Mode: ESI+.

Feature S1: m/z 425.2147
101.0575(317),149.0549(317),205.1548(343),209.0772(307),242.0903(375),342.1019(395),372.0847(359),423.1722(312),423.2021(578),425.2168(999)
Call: Unassigned. It comes off at 4.0 min.

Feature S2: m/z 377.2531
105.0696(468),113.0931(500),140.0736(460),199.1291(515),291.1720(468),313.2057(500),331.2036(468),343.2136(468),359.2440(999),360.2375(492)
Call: Mass differences fit H2O to 359.2440. By mass alone: 105.0696 C8H9+. It comes off at 4.1 min.

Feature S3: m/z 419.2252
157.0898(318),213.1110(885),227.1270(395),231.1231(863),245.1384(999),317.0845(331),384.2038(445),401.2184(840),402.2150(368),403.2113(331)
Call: Best ion formula, uncertain: C20H35O9+. This scan alone may not settle the call. Much of the strong signal is not assigned to this ion. It comes off at 4.2 min.

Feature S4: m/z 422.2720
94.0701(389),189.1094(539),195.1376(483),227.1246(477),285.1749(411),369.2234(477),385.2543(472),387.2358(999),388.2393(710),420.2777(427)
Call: Composition C20H40NO8+; not identified further. This scan alone may not settle the call. Much of the strong signal is not assigned to this ion. It comes off at 4.3 min.

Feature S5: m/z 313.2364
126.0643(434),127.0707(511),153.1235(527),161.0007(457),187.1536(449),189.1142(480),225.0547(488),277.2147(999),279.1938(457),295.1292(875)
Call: Best ion formula, uncertain: C18H33O4+. This scan alone may not settle the call. Much of the strong signal is not assigned to this ion. It comes off at 4.3 min.

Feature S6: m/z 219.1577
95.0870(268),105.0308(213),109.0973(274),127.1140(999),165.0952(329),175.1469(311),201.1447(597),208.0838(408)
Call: Best ion formula, uncertain: C11H23O4+. Much of the strong signal is not assigned to this ion. It comes off at 4.4 min.

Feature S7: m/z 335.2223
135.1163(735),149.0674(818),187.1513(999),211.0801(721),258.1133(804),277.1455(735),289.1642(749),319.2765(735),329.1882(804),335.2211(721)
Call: Best ion formula, uncertain: C18H32NaO4+. Another ion of the same compound would help confirm this. Much of the strong signal is not assigned to this ion. It comes off at 4.7 min.

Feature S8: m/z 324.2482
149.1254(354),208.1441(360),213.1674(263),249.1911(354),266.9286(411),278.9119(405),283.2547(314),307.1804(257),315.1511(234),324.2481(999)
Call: Best ion formula, uncertain: C17H35NNaO3+. Another ion of the same compound would help confirm this. Much of the strong signal is not assigned to this ion. It comes off at 4.7 min.

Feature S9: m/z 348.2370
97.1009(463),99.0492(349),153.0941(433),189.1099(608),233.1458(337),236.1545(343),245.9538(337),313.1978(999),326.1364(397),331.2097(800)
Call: Mass differences fit NH3 to 331.2097, H2O + NH3 to 313.1978. By mass alone: 97.1009 C7H13+. It comes off at 4.9 min.

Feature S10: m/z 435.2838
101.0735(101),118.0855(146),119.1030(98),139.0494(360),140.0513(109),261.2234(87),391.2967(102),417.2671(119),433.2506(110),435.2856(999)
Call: By mass alone: 118.0855 C5H12NO2+. It comes off at 5.0 min.

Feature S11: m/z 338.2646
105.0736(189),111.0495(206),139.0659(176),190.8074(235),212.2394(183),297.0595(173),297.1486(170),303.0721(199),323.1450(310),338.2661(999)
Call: Best ion formula, uncertain: C18H37NNaO3+. Another ion of the same compound would help confirm this. Much of the strong signal is not assigned to this ion. It comes off at 5.0 min.

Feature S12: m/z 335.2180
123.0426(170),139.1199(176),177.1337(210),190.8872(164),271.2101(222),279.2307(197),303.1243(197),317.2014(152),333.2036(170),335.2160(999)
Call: Best ion formula, uncertain: C18H32NaO4+. Another ion of the same compound would help confirm this. Much of the strong signal is not assigned to this ion. It comes off at 5.0 min.

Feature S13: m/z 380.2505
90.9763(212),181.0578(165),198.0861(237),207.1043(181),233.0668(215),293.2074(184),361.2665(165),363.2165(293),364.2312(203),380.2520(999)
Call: Best ion formula, uncertain: C18H35N3NaO4+. Another ion of the same compound would help confirm this. It comes off at 5.1 min.

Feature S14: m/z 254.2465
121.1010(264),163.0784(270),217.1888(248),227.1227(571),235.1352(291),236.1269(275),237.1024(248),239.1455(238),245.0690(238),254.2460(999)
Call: Best ion formula, uncertain: C16H32NO+. Another ion of the same compound would help confirm this. Much of the strong signal is not assigned to this ion. It comes off at 5.1 min.

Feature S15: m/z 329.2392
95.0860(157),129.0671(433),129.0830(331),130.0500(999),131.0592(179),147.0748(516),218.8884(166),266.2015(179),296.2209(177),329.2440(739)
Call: By mass alone: 95.0860 C7H11+. It comes off at 5.1 min.

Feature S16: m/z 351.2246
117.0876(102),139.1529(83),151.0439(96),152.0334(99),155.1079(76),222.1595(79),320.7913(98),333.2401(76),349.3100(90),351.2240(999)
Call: Composition C17H32N2NaO4+; not identified further. Another ion of the same compound would help confirm this. It comes off at 5.1 min.

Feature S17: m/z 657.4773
130.0474(598),147.0765(260) C5H11N2O3+,165.1260(322),178.0531(311),179.1105(268),183.1733(252) C12H23O+,200.1994(263),227.1205(260),289.8676(268),329.2451(999)
Call: Best ion formula, uncertain: C34H65N4O8+. Another ion of the same compound would help confirm this. It comes off at 5.1 min.

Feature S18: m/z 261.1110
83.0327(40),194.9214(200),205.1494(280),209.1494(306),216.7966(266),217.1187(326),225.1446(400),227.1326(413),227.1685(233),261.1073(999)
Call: Best ion formula, uncertain: C13H18NaO4+. Another ion of the same compound would help confirm this. Much of the strong signal is not assigned to this ion. It comes off at 5.3 min.

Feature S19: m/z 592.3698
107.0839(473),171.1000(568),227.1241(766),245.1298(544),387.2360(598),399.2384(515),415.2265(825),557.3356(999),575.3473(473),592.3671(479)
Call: Best ion formula, uncertain: C29H54NO11+. Another ion of the same compound would help confirm this. It comes off at 5.3 min.

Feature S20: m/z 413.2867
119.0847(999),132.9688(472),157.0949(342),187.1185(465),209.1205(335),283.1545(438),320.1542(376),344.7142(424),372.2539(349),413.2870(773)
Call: Unassigned. It comes off at 5.3 min.

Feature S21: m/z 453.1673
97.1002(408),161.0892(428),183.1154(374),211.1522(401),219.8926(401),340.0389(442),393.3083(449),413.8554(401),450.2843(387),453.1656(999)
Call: Best ion formula, uncertain: C24H30KO6+. Another ion of the same compound would help confirm this. Much of the strong signal is not assigned to this ion. It comes off at 5.4 min.

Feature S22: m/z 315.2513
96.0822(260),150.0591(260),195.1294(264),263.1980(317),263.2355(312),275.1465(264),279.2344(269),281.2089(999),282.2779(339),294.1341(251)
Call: Best ion formula, uncertain: C18H35O4+. This scan alone may not settle the call. Much of the strong signal is not assigned to this ion. It comes off at 5.5 min.

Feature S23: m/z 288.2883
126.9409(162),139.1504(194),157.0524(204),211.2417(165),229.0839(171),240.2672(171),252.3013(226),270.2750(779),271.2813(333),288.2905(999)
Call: Composition C17H38NO2+; not identified further. This scan alone may not settle the call. It comes off at 5.5 min.

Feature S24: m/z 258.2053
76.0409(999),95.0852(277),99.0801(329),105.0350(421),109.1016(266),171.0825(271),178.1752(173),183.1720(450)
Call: Mass differences fit C2H5NO2 to 183.1720. By mass alone: 109.1016 C8H13+. It comes off at 5.6 min.

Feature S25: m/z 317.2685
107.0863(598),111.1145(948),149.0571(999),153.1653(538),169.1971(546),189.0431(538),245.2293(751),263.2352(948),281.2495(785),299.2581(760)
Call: Best ion formula, uncertain: C18H37O4+. Much of the strong signal is not assigned to this ion. It comes off at 5.7 min.

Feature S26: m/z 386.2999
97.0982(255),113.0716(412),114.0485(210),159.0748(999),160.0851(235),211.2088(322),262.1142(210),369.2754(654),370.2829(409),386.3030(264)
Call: Likely formula C20H39N3O4 ([M+H]+, ion C20H40N3O4+). It comes off at 5.7 min.

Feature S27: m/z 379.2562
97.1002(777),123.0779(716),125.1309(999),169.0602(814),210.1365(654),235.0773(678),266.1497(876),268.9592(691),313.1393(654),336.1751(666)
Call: By mass alone: 125.1309 C9H17+, 97.1002 C7H13+. It comes off at 5.8 min.

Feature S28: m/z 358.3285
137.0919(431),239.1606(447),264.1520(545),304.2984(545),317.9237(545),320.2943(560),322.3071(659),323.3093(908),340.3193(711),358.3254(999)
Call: Mass differences fit H2O to 340.3193, 2 H2O to 322.3071, 3 H2O to 304.2984. It comes off at 5.9 min.

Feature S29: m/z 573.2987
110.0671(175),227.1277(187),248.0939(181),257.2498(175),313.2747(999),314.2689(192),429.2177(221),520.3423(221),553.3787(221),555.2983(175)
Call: Unassigned. It comes off at 5.9 min.

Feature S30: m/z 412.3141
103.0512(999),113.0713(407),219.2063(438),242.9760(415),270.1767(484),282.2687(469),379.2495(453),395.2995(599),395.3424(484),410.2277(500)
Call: Best ion formula, uncertain: C22H42N3O4+. This scan alone may not settle the call. Much of the strong signal is not assigned to this ion. It comes off at 6.0 min.

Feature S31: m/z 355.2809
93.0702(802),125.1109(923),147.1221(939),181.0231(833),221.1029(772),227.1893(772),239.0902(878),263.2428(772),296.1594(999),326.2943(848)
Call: Best ion formula, uncertain: C21H39O4+. This scan alone may not settle the call. Much of the strong signal is not assigned to this ion. It comes off at 6.0 min.

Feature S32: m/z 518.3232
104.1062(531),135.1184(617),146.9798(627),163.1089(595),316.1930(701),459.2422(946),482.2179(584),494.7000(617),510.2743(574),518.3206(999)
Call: Composition C24H50NNaO7P+; not identified further. Another ion of the same compound would help confirm this. It comes off at 6.1 min.

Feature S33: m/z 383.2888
84.0428(236) C4H6NO+,93.0683(225),121.0999(214) C9H13+,129.0646(849) C5H9N2O2+,130.0496(733) C5H8NO3+,147.0758(521) C5H11N2O3+,237.2209(384) C16H29O+ loss of C5H10N2O3,365.2744(169),366.2624(191) C21H36NO4+ loss of NH3,383.2882(999) precursor
Call: Probably FA 16:1 amide of glutamine, C21H38N2O4, as [M+H]+. It comes off at 6.1 min.

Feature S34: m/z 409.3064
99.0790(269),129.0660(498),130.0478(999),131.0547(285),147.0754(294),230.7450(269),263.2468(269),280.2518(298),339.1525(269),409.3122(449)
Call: Best ion formula, uncertain: C23H41N2O4+. Much of the strong signal is not assigned to this ion. It comes off at 6.3 min.

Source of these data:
Species: Homo sapiens
Mass spectrometer: maXis
This injection: material: skin swab, Foot; treatment: personal products resumed; clinical group: healthy; time: week 8.5; method: C18 positive ESI, maXis Q-TOF
Title: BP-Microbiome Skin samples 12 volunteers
